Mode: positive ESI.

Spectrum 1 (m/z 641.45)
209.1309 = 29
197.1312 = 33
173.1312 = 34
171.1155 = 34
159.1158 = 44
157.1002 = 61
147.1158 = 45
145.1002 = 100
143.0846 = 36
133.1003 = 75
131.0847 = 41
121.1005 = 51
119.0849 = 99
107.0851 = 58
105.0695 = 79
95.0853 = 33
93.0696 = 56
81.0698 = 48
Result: Small ions: 119.0849 C9H11+, 107.0851 C8H11+, 105.0695 C8H9+, 95.0853 C7H11+, 93.0696 C7H9+, 81.0698 C6H9+. Elutes at 540 s.

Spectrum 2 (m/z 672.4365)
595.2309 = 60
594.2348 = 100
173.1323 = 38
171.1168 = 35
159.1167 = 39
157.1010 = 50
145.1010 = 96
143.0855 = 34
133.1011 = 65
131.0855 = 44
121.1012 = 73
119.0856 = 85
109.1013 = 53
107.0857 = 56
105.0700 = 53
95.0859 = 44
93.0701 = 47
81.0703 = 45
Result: Small ions: 173.1323 C13H17+, 171.1168 C13H15+, 157.1010 C12H13+, 143.0855 C11H11+, 119.0856 C9H11+, 109.1013 C8H13+, 107.0857 C8H11+, 105.0700 C8H9+, 95.0859 C7H11+, 93.0701 C7H9+, 81.0703 C6H9+. Elutes at 522 s.

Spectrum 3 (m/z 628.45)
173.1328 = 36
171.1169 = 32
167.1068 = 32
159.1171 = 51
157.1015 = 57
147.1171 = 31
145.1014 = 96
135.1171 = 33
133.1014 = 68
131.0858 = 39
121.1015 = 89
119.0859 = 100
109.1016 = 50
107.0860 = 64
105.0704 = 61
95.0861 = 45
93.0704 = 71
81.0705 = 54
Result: Small ions: 173.1328 C13H17+, 171.1169 C13H15+, 157.1015 C12H13+, 119.0859 C9H11+, 109.1016 C8H13+, 107.0860 C8H11+, 105.0704 C8H9+, 95.0861 C7H11+, 93.0704 C7H9+, 81.0705 C6H9+. Elutes at 519 s.

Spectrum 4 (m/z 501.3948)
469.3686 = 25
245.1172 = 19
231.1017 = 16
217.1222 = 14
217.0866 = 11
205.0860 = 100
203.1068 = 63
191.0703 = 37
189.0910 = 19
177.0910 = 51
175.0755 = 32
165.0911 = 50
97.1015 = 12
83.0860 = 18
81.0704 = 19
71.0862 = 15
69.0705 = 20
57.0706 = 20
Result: Small ions: 97.1015 C7H13+, 83.0860 C6H11+, 81.0704 C6H9+, 71.0862 C5H11+, 69.0705 C5H9+, 57.0706 C4H9+. Elutes at 567 s.

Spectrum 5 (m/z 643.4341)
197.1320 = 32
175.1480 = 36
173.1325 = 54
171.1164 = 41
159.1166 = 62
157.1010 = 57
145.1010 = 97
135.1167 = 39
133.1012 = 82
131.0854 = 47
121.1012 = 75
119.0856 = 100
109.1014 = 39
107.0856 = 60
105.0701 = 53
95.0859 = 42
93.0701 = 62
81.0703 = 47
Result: Small ions: 173.1325 C13H17+, 171.1164 C13H15+, 157.1010 C12H13+, 119.0856 C9H11+, 109.1014 C8H13+, 107.0856 C8H11+, 105.0701 C8H9+, 95.0859 C7H11+, 93.0701 C7H9+, 81.0703 C6H9+. Elutes at 520 s.

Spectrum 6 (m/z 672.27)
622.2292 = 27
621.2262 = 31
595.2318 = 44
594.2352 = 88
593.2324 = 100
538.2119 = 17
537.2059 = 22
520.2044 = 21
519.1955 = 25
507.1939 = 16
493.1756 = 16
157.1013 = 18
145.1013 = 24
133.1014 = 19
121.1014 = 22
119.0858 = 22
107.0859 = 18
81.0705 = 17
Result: Small ions: 157.1013 C12H13+, 119.0858 C9H11+, 107.0859 C8H11+, 81.0705 C6H9+. Elutes at 522 s.

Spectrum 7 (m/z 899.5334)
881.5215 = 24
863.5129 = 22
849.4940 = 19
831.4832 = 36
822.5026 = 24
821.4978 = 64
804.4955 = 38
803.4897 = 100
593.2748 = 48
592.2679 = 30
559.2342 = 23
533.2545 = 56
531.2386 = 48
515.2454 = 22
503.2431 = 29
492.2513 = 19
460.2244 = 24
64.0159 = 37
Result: Unassigned. Elutes at 552 s.

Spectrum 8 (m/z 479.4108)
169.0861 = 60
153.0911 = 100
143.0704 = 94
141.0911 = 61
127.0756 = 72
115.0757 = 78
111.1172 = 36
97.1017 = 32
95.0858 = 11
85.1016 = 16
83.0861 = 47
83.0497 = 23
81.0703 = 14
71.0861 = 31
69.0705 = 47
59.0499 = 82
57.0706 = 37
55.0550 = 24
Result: Small ions: 111.1172 C8H15+, 97.1017 C7H13+, 95.0858 C7H11+, 85.1016 C6H13+, 83.0861 C6H11+, 83.0497 C5H7O+, 81.0703 C6H9+, 71.0861 C5H11+, 69.0705 C5H9+, 59.0499 C3H7O+, 57.0706 C4H9+, 55.0550 C4H7+. Elutes at 561 s.

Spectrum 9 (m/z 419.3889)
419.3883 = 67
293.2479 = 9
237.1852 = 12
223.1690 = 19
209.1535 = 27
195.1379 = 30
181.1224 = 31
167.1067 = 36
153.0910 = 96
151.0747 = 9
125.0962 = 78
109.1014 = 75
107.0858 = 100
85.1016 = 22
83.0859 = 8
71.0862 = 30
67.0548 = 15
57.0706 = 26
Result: Small ions: 109.1014 C8H13+, 107.0858 C8H11+, 85.1016 C6H13+, 83.0859 C6H11+, 71.0862 C5H11+, 67.0548 C5H7+, 57.0706 C4H9+. Elutes at 569 s.

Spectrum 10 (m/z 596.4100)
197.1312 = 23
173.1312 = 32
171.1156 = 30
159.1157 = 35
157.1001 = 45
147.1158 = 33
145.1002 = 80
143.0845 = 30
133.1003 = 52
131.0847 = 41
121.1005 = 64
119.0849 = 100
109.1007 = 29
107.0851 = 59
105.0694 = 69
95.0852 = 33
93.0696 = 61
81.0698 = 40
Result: Small ions: 119.0849 C9H11+, 109.1007 C8H13+, 107.0851 C8H11+, 105.0694 C8H9+, 95.0852 C7H11+, 93.0696 C7H9+, 81.0698 C6H9+. Elutes at 541 s.

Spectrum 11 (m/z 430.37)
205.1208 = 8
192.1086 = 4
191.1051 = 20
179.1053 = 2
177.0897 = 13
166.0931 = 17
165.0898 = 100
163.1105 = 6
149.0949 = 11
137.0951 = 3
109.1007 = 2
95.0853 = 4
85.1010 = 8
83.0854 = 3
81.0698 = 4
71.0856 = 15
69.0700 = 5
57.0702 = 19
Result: Small ions: 85.1010 C6H13+, 71.0856 C5H11+, 57.0702 C4H9+. Elutes at 539 s.

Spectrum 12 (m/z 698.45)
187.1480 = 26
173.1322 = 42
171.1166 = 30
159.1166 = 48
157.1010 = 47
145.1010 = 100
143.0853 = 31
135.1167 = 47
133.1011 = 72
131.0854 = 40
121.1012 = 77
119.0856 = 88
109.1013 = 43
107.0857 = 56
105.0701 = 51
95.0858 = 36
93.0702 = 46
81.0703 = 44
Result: Small ions: 173.1322 C13H17+, 171.1166 C13H15+, 157.1010 C12H13+, 143.0853 C11H11+, 119.0856 C9H11+, 109.1013 C8H13+, 107.0857 C8H11+, 105.0701 C8H9+, 95.0858 C7H11+, 93.0702 C7H9+, 81.0703 C6H9+. Elutes at 548 s.

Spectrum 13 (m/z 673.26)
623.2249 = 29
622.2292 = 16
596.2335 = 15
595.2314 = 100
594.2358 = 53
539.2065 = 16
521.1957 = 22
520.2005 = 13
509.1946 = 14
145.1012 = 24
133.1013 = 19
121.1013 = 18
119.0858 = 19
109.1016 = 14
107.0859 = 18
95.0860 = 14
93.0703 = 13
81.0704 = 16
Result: Small ions: 119.0858 C9H11+, 109.1016 C8H13+, 107.0859 C8H11+, 95.0860 C7H11+, 93.0703 C7H9+, 81.0704 C6H9+. Elutes at 523 s.

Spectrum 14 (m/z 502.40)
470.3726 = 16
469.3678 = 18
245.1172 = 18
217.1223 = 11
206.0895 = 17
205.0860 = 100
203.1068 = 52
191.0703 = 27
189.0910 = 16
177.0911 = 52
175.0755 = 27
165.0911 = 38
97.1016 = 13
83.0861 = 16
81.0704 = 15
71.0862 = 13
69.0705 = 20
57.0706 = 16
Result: Tentative composition C32H53O4+. The selected precursor is its M+1 isotope peak. Elutes at 568 s.

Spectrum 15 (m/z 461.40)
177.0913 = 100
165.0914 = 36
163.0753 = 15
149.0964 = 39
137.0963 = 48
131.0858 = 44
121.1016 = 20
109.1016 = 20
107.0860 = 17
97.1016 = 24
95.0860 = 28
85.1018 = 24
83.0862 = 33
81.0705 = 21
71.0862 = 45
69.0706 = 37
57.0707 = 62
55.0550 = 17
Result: Small ions: 109.1016 C8H13+, 107.0860 C8H11+, 97.1016 C7H13+, 95.0860 C7H11+, 85.1018 C6H13+, 83.0862 C6H11+, 81.0705 C6H9+, 71.0862 C5H11+, 69.0706 C5H9+, 57.0707 C4H9+, 55.0550 C4H7+. Elutes at 533 s.

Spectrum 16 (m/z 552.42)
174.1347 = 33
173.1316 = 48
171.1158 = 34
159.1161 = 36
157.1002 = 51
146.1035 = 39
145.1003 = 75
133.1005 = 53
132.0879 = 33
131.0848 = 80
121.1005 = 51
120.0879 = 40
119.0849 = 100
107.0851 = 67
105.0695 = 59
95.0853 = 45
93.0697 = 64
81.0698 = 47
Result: Small ions: 174.1347 C6H16N5O+, 119.0849 C9H11+, 107.0851 C8H11+, 105.0695 C8H9+, 95.0853 C7H11+, 93.0697 C7H9+, 81.0698 C6H9+. Elutes at 541 s.

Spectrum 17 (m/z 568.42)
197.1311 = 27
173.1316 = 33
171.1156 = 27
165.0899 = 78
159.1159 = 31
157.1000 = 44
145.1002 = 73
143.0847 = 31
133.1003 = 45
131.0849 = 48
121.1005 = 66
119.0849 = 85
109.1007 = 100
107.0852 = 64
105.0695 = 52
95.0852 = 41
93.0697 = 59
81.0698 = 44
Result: Small ions: 119.0849 C9H11+, 109.1007 C8H13+, 107.0852 C8H11+, 105.0695 C8H9+, 95.0852 C7H11+, 93.0697 C7H9+, 81.0698 C6H9+. Elutes at 541 s.

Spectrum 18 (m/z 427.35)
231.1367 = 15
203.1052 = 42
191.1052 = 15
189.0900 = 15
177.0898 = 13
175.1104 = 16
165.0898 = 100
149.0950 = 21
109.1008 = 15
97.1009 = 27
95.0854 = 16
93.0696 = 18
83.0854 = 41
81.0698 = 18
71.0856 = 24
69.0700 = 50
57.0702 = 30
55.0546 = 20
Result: Small ions: 109.1008 C8H13+, 97.1009 C7H13+, 95.0854 C7H11+, 93.0696 C7H9+, 83.0854 C6H11+, 81.0698 C6H9+, 71.0856 C5H11+, 69.0700 C5H9+, 57.0702 C4H9+, 55.0546 C4H7+. Elutes at 539 s.

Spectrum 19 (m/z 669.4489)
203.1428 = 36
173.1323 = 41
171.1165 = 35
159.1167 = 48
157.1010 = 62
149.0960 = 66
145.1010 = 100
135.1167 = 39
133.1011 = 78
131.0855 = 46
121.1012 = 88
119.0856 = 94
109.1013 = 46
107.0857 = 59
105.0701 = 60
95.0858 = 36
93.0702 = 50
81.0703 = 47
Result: Small ions: 173.1323 C13H17+, 171.1165 C13H15+, 157.1010 C12H13+, 119.0856 C9H11+, 109.1013 C8H13+, 107.0857 C8H11+, 105.0701 C8H9+, 95.0858 C7H11+, 93.0702 C7H9+, 81.0703 C6H9+. Elutes at 548 s.

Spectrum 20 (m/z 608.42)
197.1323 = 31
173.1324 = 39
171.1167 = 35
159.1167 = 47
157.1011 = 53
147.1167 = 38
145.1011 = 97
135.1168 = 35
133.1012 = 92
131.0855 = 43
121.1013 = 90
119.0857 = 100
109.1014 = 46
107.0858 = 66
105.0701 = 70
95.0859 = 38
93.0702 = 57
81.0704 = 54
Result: Small ions: 173.1324 C13H17+, 171.1167 C13H15+, 157.1011 C12H13+, 119.0857 C9H11+, 109.1014 C8H13+, 107.0858 C8H11+, 105.0701 C8H9+, 95.0859 C7H11+, 93.0702 C7H9+, 81.0704 C6H9+. Elutes at 521 s.

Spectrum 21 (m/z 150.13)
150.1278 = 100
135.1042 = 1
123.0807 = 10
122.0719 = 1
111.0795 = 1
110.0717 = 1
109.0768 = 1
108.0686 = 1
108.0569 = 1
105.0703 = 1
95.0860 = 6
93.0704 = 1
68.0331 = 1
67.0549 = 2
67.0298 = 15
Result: Small ions: 105.0703 C8H9+, 95.0860 C7H11+, 93.0704 C7H9+, 67.0549 C5H7+. Elutes at 560 s.

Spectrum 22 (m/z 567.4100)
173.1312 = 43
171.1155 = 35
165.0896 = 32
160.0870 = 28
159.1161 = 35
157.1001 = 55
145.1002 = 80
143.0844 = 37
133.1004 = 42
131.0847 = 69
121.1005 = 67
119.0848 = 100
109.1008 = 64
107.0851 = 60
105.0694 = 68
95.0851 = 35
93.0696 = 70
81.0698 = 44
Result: Small ions: 119.0848 C9H11+, 109.1008 C8H13+, 107.0851 C8H11+, 105.0694 C8H9+, 95.0851 C7H11+, 93.0696 C7H9+, 81.0698 C6H9+. Elutes at 540 s.

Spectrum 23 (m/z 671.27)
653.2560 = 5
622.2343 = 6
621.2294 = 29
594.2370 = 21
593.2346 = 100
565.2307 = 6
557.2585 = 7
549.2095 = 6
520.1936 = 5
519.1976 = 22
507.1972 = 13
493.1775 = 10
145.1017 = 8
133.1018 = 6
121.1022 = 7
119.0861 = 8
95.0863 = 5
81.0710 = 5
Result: Small ions: 119.0861 C9H11+, 95.0863 C7H11+. Elutes at 526 s.

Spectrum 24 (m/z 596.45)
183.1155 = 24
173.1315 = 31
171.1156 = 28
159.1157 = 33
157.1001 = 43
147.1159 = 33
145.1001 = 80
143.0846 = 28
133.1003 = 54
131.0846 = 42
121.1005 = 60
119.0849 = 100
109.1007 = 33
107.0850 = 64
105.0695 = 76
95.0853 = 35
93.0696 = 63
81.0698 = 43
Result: Small ions: 119.0849 C9H11+, 109.1007 C8H13+, 107.0850 C8H11+, 105.0695 C8H9+, 95.0853 C7H11+, 93.0696 C7H9+, 81.0698 C6H9+. Elutes at 540 s.

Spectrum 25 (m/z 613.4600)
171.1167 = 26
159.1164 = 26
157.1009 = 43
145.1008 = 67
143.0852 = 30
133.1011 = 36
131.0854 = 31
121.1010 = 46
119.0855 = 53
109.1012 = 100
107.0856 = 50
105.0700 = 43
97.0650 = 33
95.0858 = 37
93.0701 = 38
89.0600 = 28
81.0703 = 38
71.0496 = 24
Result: Small ions: 171.1167 C13H15+, 157.1009 C12H13+, 143.0852 C11H11+, 119.0855 C9H11+, 109.1012 C8H13+, 107.0856 C8H11+, 105.0700 C8H9+, 95.0858 C7H11+, 93.0701 C7H9+, 89.0600 C4H9O2+, 81.0703 C6H9+, 71.0496 C4H7O+. Elutes at 544 s.

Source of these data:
Sample origin: Euphorbiaceae
Mass spectrometer: Q-Exactive Plus
Preparation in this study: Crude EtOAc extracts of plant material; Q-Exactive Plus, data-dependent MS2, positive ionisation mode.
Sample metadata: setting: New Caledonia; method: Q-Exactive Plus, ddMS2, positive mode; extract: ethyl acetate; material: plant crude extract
Dataset: New Caledonian Euphorbiaceae part1
